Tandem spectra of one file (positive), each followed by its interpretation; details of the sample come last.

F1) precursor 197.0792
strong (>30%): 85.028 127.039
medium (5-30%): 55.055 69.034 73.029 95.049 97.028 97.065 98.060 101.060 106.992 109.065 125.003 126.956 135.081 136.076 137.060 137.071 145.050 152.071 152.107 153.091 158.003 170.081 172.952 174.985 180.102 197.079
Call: Small ions: 152.071 C8H10NO2+, 145.050 C6H9O4+, 137.071 C7H9N2O+, 136.076 C8H10NO+, 135.081 C9H11O+, 127.039 C6H7O3+, 109.065 C7H9O+, 101.060 C5H9O2+, 97.065 C6H9O+, 97.028 C5H5O2+, 95.049 C6H7O+, 85.028 C4H5O2+, 73.029 C3H5O2+, 69.034 C4H5O+, 55.055 C4H7+. Eluted at 1.2 min.

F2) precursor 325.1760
strong (>30%): 125.071 [C6H9N2O+] 225.123 [C11H17N2O3+ (loss of C5H8O2)] 325.176 [C16H25N2O5+ precursor]
medium (5-30%): 55.055 [C4H7+] 101.060 [C5H9O2+] 226.127
weak (<5%): 70.065 [C4H8N+] 83.049 [C5H7O+] 98.907 113.071 120.081 [C8H10N+] 129.055 [C6H9O3+ (loss of C10H16N2O2)] 156.077 166.086 [C9H12NO2+ (loss of C7H13NO3)] 177.210 179.141 213.936 269.853 290.882 302.970 303.768
Call: Best ion formula, uncertain: C16H25N2O5+. This scan alone may not settle the call. Eluted at 1.2 min.

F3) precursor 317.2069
strong (>30%): 84.081 [C5H10N+] 87.044 [C4H7O2+] 128.071 [C6H10NO2+ (loss of C9H19NO3)] 130.087 [C6H12NO2+ (loss of C9H17NO3)] 317.207 [C15H29N2O5+ precursor]
medium (5-30%): 70.065 [C4H8N+] 85.029 [C4H5O2+] 85.084 86.097 [C5H12N+] 98.096 [C6H12N+] 116.071 [C5H10NO2+] 126.092 [C7H12NO+ (loss of C8H17NO4)] 129.102 [C6H13N2O+ (loss of C9H16O4)] 142.086 [C7H12NO2+ (loss of C8H17NO3)] 146.092 147.113 [C6H15N2O2+ (loss of C9H14O3)] 155.118 [C8H15N2O+ (loss of C7H14O4)] 173.129 [C8H17N2O2+ (loss of C7H12O3)] 186.077 [C8H12NO4+ (loss of C7H17NO)] 203.103 [C8H15N2O4+ (loss of C7H14O)]
weak (<5%): 72.081 82.065 91.889 100.076 101.060 [C5H9O2+] 112.076 140.071 [C7H10NO2+ (loss of C8H19NO3)] 175.097
Call: Ion C15H29N2O5+, likely [M+H]+ of C15H28N2O5; structure open. Likely class: Carboxylic acids and derivatives. Eluted at 1.2 min.

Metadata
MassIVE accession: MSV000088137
